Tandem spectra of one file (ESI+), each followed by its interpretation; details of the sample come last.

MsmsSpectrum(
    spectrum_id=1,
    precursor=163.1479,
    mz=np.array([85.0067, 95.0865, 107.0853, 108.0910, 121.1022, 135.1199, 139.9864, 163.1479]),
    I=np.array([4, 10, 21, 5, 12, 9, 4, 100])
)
Ion formula C12H19+; adduct and structure open. Possibly formed in the source. tR 293 s.

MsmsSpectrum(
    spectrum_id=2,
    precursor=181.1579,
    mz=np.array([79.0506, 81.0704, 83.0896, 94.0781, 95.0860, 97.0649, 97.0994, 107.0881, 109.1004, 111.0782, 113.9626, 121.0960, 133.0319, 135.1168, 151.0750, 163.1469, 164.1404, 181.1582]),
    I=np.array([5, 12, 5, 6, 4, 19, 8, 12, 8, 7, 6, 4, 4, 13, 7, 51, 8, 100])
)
Ion formula C12H21O+; adduct and structure open. Possibly formed in the source. tR 294 s.

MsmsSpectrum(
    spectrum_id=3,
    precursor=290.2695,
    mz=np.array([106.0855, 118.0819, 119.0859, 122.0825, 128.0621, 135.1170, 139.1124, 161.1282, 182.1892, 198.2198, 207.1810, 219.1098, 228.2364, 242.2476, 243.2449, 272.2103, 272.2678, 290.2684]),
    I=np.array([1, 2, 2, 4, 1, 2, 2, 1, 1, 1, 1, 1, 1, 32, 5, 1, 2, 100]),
    ion=["", "", "C9H11+", "", "", "C10H15+", "C9H15O+", "", "", "", "", "", "", "C15H32NO+", "", "", "", "precursor"]
)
Ion formula probably C16H36NO3+. A better scan would help confirm this. Confidence 0.86. tR 294 s.
Chance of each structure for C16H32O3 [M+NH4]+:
  16-hydroxypalmitic acid, O=C(O)CCCCCCCCCCCCCCCO, p=0.11
  something else, p=0.89

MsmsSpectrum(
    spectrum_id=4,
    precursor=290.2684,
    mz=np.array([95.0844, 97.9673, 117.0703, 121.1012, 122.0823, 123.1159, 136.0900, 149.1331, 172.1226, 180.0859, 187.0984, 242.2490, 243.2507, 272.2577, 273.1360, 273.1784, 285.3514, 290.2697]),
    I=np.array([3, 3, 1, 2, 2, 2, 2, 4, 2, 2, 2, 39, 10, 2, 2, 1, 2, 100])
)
Ion formula probably C16H36NO3+. tR 293 s.

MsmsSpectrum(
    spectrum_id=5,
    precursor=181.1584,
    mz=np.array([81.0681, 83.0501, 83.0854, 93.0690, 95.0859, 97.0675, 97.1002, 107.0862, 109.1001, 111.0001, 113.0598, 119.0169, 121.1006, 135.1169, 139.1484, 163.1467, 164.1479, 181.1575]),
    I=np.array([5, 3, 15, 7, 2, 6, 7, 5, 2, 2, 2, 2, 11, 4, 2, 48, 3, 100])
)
Ion formula C12H21O+; adduct and structure open. A better scan would help confirm this. tR 291 s.

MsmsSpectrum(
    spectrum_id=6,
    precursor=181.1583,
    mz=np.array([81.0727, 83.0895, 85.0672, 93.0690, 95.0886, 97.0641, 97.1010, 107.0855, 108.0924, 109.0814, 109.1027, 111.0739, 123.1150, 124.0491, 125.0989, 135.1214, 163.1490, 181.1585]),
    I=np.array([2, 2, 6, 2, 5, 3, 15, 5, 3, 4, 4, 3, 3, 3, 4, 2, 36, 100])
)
Ion formula C12H21O+; adduct and structure open. A better scan would help confirm this. tR 293 s.

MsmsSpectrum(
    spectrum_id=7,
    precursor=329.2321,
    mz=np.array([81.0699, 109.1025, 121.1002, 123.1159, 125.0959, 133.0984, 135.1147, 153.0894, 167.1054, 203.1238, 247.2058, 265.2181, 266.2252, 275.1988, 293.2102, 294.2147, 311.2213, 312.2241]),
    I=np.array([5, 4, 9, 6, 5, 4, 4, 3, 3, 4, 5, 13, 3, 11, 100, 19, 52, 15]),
    ion=["C6H9+", "", "C9H13+", "C9H15+", "C8H13O+", "", "", "", "", "", "C17H27O+", "", "", "", "C18H29O3+", "", "C18H31O4+", ""]
)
Likely formula C18H32O5 ([M+H]+, ion C18H33O5+). Confidence 0.77. tR 291 s.

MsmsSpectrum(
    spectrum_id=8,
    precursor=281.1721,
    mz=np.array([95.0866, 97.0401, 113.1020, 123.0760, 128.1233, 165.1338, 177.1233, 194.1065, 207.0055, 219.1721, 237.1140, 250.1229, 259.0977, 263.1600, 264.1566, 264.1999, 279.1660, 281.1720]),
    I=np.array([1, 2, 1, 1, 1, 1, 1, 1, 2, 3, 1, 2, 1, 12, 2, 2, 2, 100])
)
Ion formula probably C14H26NaO4+. tR 290 s.

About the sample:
Source: Homo sapiens
Mass spectrometer: maXis impact HD
Extract: 90% ethanol-water
Method: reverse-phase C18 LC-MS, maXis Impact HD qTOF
Material: stool (fecal swab)
Project: American Gut Phase 1 - Metabolomics
Accession: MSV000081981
